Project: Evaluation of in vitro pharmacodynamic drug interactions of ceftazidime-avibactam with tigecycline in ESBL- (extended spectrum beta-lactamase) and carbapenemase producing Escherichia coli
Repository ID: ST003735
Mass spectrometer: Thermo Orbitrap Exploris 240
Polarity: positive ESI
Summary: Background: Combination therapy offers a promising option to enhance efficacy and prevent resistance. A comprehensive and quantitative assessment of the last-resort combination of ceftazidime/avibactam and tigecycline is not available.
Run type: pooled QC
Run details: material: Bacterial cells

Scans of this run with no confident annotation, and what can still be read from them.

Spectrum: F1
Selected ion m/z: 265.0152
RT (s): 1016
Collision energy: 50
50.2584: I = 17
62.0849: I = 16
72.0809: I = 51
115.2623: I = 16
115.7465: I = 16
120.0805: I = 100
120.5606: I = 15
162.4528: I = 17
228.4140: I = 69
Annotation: Reads as inorganic or metal-containing ion. A better scan would help confirm this. (p = 0.78) The spectrum may be mixed.

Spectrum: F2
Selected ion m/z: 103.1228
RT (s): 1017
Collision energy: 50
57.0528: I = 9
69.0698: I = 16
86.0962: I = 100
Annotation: Likely Cadaverine, NCCCCCN (C5H14N2, [M+H]+). Class: Organonitrogen compounds. (p = 0.86).
Fragment ions: m/z 86.0962 C5H12N+ loss of NH3
Structure candidates for C5H14N2 [M+H]+, most likely first: Cadaverine, NCCCCCN (0.86); other (0.14)

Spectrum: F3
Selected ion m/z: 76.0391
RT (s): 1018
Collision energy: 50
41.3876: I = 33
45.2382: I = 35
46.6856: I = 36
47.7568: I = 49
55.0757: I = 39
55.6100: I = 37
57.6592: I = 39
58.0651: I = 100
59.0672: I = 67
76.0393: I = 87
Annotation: Tentative composition C2H6NO2+. A better scan would help confirm this. Some main peaks are unassigned, so the spectrum may be mixed.

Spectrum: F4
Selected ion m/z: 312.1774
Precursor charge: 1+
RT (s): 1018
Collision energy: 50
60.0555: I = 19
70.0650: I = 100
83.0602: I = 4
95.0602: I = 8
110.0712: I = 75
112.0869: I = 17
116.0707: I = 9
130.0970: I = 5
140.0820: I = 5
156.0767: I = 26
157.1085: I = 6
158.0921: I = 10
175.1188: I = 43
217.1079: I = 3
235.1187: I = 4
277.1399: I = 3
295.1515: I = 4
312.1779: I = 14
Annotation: Tentatively arginylhistidine, N=C(N)NCCCC(N)C(=O)NC(Cc1cnc[nH]1)C(=O)O or a related isomer (C12H21N7O3, [M+H]+). Class: Carboxylic acids and derivatives. (p = 0.51).
Fragment ions: m/z 312.1779 C12H22N7O3+ precursor; m/z 175.1188 C6H15N4O2+; m/z 158.0921 C6H12N3O2+; m/z 157.1085 C6H13N4O+; m/z 156.0767 C6H10N3O2+; m/z 140.0820 C6H10N3O+; m/z 130.0970 C5H12N3O+; m/z 116.0707 C5H10NO2+; m/z 112.0869 C5H10N3+; m/z 110.0712 C5H8N3+; m/z 95.0602 C5H7N2+; m/z 70.0650 C4H8N+
Structure candidates for C12H21N7O3 [M+H]+, most likely first: arginylhistidine, N=C(N)NCCCC(N)C(=O)NC(Cc1cnc[nH]1)C(=O)O (0.32); histidylarginine, NC(N)=NCCCC(NC(=O)C(N)Cc1cnc[nH]1)C(=O)O (0.05); other (0.63)

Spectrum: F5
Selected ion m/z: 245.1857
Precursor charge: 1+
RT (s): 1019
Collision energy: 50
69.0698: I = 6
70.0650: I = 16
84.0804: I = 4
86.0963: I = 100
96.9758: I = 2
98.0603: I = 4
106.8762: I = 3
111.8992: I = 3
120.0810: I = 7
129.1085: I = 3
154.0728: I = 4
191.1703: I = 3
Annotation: Tentatively H-Leu-Ile-OH, CCC(C)C(NC(=O)C(N)CC(C)C)C(=O)O or a related isomer (C12H24N2O3, [M+H]+). Class: Carboxylic acids and derivatives. (p = 0.56).
Fragment ions: m/z 120.0810 C8H10N+; m/z 98.0603 C5H8NO+; m/z 86.0963 C5H12N+; m/z 84.0804 C5H10N+; m/z 70.0650 C4H8N+; m/z 69.0698 C5H9+

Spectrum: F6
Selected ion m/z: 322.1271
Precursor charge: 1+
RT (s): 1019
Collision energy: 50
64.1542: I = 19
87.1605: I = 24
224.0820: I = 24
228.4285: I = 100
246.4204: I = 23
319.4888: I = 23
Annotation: Composition C12H21KN5O3+; not identified further. Another ion of the same compound would help confirm this. Some main peaks are unassigned, so the spectrum may be mixed.

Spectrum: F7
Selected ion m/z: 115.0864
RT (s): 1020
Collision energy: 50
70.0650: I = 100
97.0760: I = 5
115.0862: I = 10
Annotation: Composition C5H11N2O+; not identified further. Class: Carboxylic acids and derivatives. (p = 1.00).
Fragment ions: m/z 115.0862 C5H11N2O+ precursor; m/z 97.0760 C5H9N2+ loss of H2O; m/z 70.0650 C4H8N+ loss of CH3NO
Structure candidates, most likely first: 3-aminopiperidin-2-one, NC1CCCNC1=O as [M+H]+ (0.27); Ornithine, NCCCC(N)C(=O)O as [M+H-H2O]+ (0.27); prolinamide, NC(=O)C1CCCN1 as [M+H]+ (0.07); other (0.39)

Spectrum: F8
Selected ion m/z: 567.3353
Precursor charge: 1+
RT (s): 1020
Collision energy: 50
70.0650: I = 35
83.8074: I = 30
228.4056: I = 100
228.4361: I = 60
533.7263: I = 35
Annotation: Composition C24H43N10O6+; not identified further. Another ion of the same compound would help confirm this. Some main peaks are unassigned, so the spectrum may be mixed.
